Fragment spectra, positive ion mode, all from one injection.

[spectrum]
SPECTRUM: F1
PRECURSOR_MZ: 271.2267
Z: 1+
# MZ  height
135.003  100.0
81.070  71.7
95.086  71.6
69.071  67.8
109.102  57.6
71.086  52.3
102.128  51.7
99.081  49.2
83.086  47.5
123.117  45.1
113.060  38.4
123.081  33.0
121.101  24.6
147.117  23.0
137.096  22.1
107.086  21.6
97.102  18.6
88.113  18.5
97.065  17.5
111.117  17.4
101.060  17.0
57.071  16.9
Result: Ion formula probably C16H31O3+. The spectrum may be mixed. RT = 31.5 min Collision energy 30.
Peaks: 57.071 = C4H9+ | 69.071 = C5H9+ | 71.086 = C5H11+ | 81.070 = C6H9+ | 83.086 = C6H11+ | 95.086 = C7H11+ | 97.065 = C6H9O+ | 97.102 = C7H13+ | 99.081 = C6H11O+ | 101.060 = C5H9O2+ | 107.086 = C8H11+ | 109.102 = C8H13+ | 111.117 = C8H15+ | 113.060 = C6H9O2+ | 121.101 = C9H13+ | 123.081 = C8H11O+ | 123.117 = C9H15+ | 137.096 = C9H13O+ | 147.117 = C11H15+

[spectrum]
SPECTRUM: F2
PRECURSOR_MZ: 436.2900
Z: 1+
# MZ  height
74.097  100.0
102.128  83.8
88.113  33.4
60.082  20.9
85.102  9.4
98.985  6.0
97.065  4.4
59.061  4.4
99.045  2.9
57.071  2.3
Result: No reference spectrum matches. Formula candidates: C21H42NO8+, score 0.81. Under C21H42NO8+: assigned ions: 97.065 C6H9O+, 85.102 C6H13+. The spectrum may be mixed. RT = 31.5 min Collision energy 30.

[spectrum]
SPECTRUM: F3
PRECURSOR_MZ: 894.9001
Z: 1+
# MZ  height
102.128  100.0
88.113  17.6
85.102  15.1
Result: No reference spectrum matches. Formula: undetermined. Small ions: 102.128 C6H16N+, 88.113 C5H14N+, 85.102 C6H13+. RT = 31.5 min Collision energy 30.

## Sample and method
Organism or sample type: Homo sapiens
MS platform: Thermo Q Exactive Orbitrap
Material: pancreatic cancer cells
Extract: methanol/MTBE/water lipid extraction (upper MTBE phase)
Strain: MiaPaCa-2
This injection: chromatography: Reversed phase; Cadenza CD-C18 HPLC column (3.0 μm) 2.0 mm i.d. x 150 mm length (Imtakt, CD025)
Data set: The effects of cystine limitation stress adaptation (CLSA) to lipidomics changes in pancreatic cancer cells
Repository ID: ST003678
